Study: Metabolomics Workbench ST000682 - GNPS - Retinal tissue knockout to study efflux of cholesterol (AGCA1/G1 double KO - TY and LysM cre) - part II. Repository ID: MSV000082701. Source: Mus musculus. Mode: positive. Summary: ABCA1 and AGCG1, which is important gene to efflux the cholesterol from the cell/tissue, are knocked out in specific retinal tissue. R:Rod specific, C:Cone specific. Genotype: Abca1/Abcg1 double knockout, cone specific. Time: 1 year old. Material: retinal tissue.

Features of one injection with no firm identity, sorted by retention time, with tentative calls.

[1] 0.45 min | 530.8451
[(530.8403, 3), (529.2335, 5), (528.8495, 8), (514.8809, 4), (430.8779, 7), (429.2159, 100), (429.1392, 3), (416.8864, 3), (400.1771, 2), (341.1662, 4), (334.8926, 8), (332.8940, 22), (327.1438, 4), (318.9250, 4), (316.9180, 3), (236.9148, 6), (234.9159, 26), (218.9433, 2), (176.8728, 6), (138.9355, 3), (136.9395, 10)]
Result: Reads as inorganic or metal-containing ion.

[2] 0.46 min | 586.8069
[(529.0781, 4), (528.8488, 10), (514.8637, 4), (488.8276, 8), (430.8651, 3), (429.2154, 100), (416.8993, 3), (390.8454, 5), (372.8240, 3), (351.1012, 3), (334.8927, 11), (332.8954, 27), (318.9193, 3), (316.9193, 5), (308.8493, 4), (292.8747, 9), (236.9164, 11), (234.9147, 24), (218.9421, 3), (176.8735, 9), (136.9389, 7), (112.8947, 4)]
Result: Reads as inorganic or metal-containing ion.

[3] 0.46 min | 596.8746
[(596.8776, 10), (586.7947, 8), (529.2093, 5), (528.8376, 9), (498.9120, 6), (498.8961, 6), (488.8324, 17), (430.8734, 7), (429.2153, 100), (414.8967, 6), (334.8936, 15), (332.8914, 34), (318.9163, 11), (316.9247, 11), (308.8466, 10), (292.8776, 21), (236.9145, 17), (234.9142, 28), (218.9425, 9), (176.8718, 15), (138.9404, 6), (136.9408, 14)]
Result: Reads as inorganic or metal-containing ion.

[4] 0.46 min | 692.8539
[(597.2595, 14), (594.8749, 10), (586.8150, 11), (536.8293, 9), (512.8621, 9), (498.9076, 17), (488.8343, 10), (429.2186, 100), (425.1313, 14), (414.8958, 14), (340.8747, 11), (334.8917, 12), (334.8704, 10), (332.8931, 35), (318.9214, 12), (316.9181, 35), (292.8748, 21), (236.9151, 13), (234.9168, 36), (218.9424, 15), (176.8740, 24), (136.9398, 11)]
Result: Reads as inorganic or metal-containing ion.

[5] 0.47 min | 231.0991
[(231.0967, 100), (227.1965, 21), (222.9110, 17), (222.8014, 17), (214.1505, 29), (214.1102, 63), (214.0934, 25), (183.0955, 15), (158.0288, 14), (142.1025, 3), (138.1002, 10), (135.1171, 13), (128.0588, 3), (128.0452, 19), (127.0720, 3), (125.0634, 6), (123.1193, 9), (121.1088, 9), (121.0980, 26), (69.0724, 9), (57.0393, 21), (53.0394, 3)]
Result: Neutral losses: CH4S to 183.0955. Low-mass fragments fit 135.1171 C10H15+.

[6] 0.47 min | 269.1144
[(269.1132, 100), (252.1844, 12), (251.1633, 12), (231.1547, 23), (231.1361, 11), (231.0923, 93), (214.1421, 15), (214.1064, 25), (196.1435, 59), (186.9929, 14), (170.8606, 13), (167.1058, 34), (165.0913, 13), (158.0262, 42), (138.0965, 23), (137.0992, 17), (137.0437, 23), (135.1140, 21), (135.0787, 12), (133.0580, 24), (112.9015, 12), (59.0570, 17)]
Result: Unknown.

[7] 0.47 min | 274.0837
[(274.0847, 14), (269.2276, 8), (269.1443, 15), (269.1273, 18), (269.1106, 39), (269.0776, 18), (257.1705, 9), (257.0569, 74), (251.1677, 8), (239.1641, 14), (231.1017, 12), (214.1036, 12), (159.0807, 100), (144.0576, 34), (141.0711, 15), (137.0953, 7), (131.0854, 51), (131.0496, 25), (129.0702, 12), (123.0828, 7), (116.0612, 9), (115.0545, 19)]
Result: Neutral losses: NH3 to 257.0569. Ranked ion formulas (unconfirmed): C11H17NO5P+ (56% of fragment height); C13H12N3O4+ (52% of fragment height). If C11H17NO5P+: fragment formulas: 257.0569 C11H14O5P+, 137.0953 C9H13O+, 131.0854 C10H11+, 131.0496 C9H7O+, 129.0702 C10H9+, 115.0545 C9H7+.

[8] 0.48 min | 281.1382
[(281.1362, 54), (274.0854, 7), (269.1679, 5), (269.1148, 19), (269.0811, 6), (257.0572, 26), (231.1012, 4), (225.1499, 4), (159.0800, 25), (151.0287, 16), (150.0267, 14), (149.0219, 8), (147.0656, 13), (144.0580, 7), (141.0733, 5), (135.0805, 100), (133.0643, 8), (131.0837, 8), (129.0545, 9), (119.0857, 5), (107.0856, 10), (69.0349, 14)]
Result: Neutral losses: C6H10O4 to 135.0805. Low-mass fragments fit 119.0857 C9H11+, 107.0856 C8H11+.

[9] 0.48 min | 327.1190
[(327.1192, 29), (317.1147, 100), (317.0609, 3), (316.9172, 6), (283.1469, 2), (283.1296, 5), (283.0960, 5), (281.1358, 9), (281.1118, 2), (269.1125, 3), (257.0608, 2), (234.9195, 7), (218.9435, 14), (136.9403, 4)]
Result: Best ion formula, uncertain: C17H20NaO5+. A better scan would help confirm this. Much of the strong signal is not assigned to this ion.

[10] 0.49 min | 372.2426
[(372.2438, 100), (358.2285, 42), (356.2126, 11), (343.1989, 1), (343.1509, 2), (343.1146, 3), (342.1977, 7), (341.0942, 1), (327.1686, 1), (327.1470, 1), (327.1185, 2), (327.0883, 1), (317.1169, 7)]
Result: Ranked ion formulas (unconfirmed): C25H30N3+ (44% of fragment height).

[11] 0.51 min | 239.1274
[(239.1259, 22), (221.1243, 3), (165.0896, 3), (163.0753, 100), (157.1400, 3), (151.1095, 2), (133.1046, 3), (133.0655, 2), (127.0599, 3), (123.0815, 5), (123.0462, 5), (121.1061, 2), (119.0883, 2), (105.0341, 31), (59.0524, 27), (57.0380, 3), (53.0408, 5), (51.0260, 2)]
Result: Ion C13H19O4+, likely [M+H]+ of C13H18O4; structure open. A better scan would help confirm this.
Structure candidates for C13H18O4 [M+H]+, most likely first: 0.12 2-[2-(2-methoxyethoxy)ethoxy]-1-phenylethanone, COCCOCCOCC(=O)c1ccccc1; 0.08 1-(2-hydroxypropoxy)propan-2-yl benzoate, CC(O)COCC(C)OC(=O)c1ccccc1; 0.80 other
Annotated peaks: 105.0341 C7H5O+ loss of C6H14O3; 163.0753 C10H11O2+ loss of C3H8O2; 239.1259 C13H19O4+ precursor

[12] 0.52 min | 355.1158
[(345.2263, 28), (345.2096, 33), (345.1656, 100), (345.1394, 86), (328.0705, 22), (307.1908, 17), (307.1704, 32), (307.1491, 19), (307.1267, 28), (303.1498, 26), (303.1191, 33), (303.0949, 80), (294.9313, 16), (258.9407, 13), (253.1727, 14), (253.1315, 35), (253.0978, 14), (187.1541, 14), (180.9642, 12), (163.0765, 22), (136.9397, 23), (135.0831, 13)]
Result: Best ion formula, uncertain: C18H20NaO6+. Much of the strong signal is not assigned to this ion.

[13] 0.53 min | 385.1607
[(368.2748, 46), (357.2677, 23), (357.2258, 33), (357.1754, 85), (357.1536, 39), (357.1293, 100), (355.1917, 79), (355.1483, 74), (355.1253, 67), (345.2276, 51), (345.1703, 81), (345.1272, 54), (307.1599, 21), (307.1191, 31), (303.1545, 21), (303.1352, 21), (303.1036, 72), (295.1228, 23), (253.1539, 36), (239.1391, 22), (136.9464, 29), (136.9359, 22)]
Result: Neutral losses: C2H4 to 357.1293, CH2O to 355.1483.

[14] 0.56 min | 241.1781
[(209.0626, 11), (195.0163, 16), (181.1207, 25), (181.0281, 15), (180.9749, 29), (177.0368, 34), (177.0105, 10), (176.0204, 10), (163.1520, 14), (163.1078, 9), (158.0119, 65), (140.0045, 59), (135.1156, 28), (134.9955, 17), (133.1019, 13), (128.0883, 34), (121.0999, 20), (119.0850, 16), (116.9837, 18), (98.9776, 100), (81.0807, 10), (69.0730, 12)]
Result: No confident match or formula.

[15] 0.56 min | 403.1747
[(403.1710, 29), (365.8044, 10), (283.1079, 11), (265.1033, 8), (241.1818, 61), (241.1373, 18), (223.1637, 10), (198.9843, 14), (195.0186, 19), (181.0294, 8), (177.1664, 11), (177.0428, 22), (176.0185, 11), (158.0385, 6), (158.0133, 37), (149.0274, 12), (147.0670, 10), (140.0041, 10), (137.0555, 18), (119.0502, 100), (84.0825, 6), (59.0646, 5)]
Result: Ion formula C22H27O7+; adduct and structure open. A better scan would help confirm this.

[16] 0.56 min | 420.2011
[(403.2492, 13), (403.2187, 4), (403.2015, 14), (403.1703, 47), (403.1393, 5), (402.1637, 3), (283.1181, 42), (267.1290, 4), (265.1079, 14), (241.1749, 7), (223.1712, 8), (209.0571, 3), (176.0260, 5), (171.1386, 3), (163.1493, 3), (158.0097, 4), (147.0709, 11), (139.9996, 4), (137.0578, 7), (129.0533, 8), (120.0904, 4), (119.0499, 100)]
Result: Best ion formula, uncertain: C22H30NO7+. This ion alone may not settle the call.
Annotated peaks: 119.0499 C8H7O+; 265.1079 C14H17O5+ loss of C8H13NO2; 283.1181 C14H19O6+ loss of C8H11NO

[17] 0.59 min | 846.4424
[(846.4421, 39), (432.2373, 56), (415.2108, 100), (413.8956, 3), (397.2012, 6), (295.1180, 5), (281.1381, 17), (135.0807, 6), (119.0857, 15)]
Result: Low-mass fragments fit 135.0807 C9H11O+, 119.0857 C9H11+.

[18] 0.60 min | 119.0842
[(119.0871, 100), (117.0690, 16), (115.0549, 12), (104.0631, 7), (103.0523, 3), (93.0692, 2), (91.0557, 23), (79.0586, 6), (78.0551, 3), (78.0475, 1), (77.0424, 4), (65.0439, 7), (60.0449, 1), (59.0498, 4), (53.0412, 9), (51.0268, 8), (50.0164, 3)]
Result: Low-mass fragments fit 117.0690 C9H9+, 93.0692 C7H9+.

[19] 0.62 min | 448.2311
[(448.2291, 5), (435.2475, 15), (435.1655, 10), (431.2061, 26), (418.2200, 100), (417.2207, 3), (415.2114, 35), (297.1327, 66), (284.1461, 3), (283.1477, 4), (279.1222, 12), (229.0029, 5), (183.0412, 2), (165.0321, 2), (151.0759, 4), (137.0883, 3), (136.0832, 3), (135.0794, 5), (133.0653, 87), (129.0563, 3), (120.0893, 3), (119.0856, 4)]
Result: Best ion formula, uncertain: C24H34NO7+. A better scan would help confirm this.
Annotated peaks: 133.0653 C9H9O+; 279.1222 C15H19O5+ loss of C9H15NO2; 283.1477 C22H19+ loss of C2H15NO7; 297.1327 C15H21O6+ loss of C9H13NO; 418.2200 C23H32NO6+ loss of CH2O; 431.2061 C24H31O7+ loss of NH3; 448.2291 C24H34NO7+ precursor

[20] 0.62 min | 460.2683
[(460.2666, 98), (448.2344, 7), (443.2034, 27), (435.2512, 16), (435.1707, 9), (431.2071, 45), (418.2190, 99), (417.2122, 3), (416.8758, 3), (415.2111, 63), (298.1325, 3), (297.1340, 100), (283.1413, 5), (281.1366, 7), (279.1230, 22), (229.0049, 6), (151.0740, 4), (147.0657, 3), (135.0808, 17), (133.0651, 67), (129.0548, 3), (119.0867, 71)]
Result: Neutral losses: C2H7N to 415.2111. Low-mass fragments fit 135.0808 C9H11O+.

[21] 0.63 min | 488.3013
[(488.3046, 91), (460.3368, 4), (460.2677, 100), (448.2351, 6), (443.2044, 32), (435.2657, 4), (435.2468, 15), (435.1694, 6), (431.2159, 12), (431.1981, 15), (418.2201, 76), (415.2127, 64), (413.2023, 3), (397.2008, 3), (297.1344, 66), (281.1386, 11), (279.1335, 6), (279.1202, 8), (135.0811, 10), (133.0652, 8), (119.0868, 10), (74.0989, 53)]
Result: Neutral losses: C2H4 to 460.2677. Low-mass fragments fit 135.0811 C9H11O+. Ranked ion formulas (unconfirmed): C28H42NO6+ (50% of fragment height).

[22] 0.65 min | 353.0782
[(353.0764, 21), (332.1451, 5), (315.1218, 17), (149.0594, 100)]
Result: Best ion formula, uncertain: C18H18KO5+. This ion alone may not settle the call.
Annotated peaks: 149.0594 C9H9O2+; 353.0764 C18H18KO5+ precursor
